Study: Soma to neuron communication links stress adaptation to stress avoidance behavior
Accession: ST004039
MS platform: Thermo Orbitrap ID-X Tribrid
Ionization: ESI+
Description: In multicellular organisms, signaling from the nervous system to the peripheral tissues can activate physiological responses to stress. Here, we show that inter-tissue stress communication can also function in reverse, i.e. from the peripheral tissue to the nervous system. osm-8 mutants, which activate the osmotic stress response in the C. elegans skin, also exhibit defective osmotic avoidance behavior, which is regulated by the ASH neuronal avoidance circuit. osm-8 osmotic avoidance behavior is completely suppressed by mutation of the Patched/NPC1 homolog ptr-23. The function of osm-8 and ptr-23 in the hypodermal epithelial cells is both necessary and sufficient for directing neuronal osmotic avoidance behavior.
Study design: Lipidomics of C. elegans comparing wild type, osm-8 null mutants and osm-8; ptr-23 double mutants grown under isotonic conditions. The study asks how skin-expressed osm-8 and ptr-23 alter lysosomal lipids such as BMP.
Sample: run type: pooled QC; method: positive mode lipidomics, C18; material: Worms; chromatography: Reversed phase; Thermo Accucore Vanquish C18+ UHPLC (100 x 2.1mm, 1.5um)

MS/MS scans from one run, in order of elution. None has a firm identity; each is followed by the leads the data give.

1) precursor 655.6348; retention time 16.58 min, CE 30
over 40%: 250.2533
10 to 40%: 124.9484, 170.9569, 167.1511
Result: Ion formula probably C40H83N2O4+. Estimated probability 0.51.
Assigned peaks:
250.2533 C17H32N+

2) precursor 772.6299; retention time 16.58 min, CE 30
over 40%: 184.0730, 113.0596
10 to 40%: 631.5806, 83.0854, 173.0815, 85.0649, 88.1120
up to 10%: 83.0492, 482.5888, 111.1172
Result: Low-mass fragments fit 173.0815 C9H9N4+, 113.0596 C6H9O2+, 88.1120 C5H14N+, 85.0649 C5H9O+, 83.0854 C6H11+, 83.0492 C5H7O+.

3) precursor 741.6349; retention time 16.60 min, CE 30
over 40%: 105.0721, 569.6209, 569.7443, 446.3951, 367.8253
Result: The ion is C43H85N2O7+. This ion alone may not settle the call. Much of the strong signal is not assigned to this ion.

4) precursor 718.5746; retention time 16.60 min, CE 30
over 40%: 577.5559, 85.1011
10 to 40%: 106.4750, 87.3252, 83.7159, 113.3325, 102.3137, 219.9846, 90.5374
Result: The ion is C40H81NO7P+. Much of the strong signal is not assigned to this ion.

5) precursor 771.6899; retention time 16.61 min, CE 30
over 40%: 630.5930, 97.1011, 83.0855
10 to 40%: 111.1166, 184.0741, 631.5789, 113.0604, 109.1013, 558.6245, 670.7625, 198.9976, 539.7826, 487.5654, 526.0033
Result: Low-mass fragments fit 111.1166 C8H15+, 109.1013 C8H13+, 97.1011 C7H13+, 83.0855 C6H11+. The spectrum may be mixed.

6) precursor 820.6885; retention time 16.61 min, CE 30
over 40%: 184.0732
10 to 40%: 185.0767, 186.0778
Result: Ion formula probably C45H95N3O7P+. This ion alone may not settle the call. Estimated probability 0.51.
Assigned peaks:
184.0732 C5H15NO4P+

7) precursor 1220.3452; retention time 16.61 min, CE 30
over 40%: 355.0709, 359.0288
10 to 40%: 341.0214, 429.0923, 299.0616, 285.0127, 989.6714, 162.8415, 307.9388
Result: Likely siloxane background ion. Estimated probability 0.95.

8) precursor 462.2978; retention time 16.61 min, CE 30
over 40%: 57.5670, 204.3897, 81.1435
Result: Ion formula probably C23H45NO6P+. This ion alone may not settle the call. Much of the strong signal is not assigned to this ion. The spectrum may be mixed.

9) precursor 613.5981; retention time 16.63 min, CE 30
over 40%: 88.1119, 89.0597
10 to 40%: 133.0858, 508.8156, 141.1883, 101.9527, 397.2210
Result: Low-mass fragments fit 133.0858 C6H13O3+, 89.0597 C4H9O2+, 88.1119 C5H14N+. Often a marker: 133.0858 (polyethylene glycol unit), 89.0597 (polyethylene glycol unit); isomers are possible.

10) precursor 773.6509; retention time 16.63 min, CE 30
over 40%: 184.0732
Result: Ion C44H90N2O6P+, likely [M+H]+ of C44H89N2O6P; structure open. This scan alone may not settle the call. Estimated probability 0.82.
Assigned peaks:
184.0732 C5H15NO4P+

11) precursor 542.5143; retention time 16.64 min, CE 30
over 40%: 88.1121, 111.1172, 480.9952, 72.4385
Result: Ion formula probably C33H68NO4+. Estimated probability 0.87.
Assigned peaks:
88.1121 C5H14N+
111.1172 C8H15+

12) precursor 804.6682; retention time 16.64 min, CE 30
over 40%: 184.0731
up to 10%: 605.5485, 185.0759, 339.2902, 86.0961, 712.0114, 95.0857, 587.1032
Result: Ion formula probably C45H92N2O7P+. The selected precursor is its M+1 isotope peak. Estimated probability 0.67.

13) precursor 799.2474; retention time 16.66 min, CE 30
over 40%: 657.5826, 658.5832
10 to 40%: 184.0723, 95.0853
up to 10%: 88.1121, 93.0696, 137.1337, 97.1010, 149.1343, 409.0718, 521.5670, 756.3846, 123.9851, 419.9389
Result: Low-mass fragments fit 97.1010 C7H13+, 95.0853 C7H11+, 93.0696 C7H9+, 88.1121 C5H14N+. The spectrum may be mixed.

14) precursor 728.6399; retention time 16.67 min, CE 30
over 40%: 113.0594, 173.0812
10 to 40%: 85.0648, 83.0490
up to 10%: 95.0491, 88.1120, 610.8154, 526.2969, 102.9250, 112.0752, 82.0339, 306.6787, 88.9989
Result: Ion C43H86NO7+, likely [M+NH4]+ of C43H82O7; structure open. Estimated probability 0.72.
Assigned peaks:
83.0490 C5H7O+
85.0648 C5H9O+
95.0491 C6H7O+
113.0594 C6H9O2+
173.0812 C8H13O4+

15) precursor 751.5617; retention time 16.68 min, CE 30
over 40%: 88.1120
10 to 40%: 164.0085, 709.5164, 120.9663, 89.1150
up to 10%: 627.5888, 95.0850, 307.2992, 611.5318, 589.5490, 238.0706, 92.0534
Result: Low-mass fragments fit 95.0850 C7H11+, 88.1120 C5H14N+.

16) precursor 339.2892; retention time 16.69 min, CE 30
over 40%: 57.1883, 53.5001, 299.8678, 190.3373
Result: The ion is C21H39O3+. This scan alone may not settle the call. Much of the strong signal is not assigned to this ion. The spectrum may be mixed.

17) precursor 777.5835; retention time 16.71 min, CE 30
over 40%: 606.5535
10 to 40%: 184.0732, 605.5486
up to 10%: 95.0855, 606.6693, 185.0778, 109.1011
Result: The ion is C42H83NO9P+. The selected precursor is its M+1 isotope peak.

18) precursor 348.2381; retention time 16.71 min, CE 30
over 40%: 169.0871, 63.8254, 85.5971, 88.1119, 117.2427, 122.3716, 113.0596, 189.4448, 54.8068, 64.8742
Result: Ion formula probably C17H34NO6+. This ion alone may not settle the call. Much of the strong signal is not assigned to this ion.

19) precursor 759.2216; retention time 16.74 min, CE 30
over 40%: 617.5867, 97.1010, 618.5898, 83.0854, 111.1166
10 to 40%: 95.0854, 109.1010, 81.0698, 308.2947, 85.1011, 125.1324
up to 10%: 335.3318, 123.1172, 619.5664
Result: Likely siloxane background ion. This scan alone may not settle the call. Estimated probability 0.93. The spectrum may be mixed.

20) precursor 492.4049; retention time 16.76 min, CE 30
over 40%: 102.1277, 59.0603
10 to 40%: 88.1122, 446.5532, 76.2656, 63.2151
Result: Ion formula probably C30H54NO4+. Estimated probability 0.65. The spectrum may be mixed.
Assigned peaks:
88.1122 C5H14N+
102.1277 C6H16N+

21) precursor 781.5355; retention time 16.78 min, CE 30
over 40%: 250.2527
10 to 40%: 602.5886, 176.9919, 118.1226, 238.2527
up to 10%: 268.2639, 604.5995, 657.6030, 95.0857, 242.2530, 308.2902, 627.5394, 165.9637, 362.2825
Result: The ion is C42H79NaO9P+. This ion alone may not settle the call. Much of the strong signal is not assigned to this ion.

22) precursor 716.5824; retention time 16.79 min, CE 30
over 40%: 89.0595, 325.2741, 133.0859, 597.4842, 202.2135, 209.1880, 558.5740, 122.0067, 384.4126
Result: Ion formula probably C44H78NO6+.
Assigned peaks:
325.2741 C20H37O3+

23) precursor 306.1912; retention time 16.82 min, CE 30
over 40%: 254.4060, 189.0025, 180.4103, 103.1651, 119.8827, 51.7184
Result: Ion formula probably C14H28NO6+. This ion alone may not settle the call. Much of the strong signal is not assigned to this ion.

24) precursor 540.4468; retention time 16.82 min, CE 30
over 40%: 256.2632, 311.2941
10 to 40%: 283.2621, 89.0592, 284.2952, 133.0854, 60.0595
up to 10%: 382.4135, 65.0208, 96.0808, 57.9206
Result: The ion is C28H62NO8+. Class: Organooxygen compounds. This scan alone may not settle the call. Estimated probability 0.95. The spectrum may be mixed.
Assigned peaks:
256.2632 C16H34NO+
283.2621 C18H35O2+
284.2952 C18H38NO+

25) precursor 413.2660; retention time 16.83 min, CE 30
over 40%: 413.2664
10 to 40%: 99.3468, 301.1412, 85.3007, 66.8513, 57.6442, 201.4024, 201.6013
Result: The ion is C24H38NaO4+. This scan alone may not settle the call. Much of the strong signal is not assigned to this ion.

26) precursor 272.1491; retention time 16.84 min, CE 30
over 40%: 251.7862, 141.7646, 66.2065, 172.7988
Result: Ion formula probably C13H22NO5+. This ion alone may not settle the call. Much of the strong signal is not assigned to this ion.

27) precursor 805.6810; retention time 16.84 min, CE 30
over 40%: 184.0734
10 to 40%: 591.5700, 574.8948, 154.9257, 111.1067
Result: Ion C45H94N2O7P+, likely [M+H]+ of C45H93N2O7P; structure open. This scan alone may not settle the call. Estimated probability 0.76.
Assigned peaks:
184.0734 C5H15NO4P+
591.5700 C39H75O3+

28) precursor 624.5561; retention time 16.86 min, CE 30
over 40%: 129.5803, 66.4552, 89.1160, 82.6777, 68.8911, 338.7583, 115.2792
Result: Ion formula probably C38H74NO5+. This scan alone may not settle the call. Much of the strong signal is not assigned to this ion.

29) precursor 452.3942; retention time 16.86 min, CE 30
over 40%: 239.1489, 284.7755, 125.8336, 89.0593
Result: Ion formula probably C24H54NO6+. Estimated probability 0.62. The spectrum may be mixed.
Assigned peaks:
239.1489 C10H23O6+
Chance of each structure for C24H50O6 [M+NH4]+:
CCCCCCCCCCCCCCOCCOCCOCCOCCOCCO, p=0.34
other, p=0.66
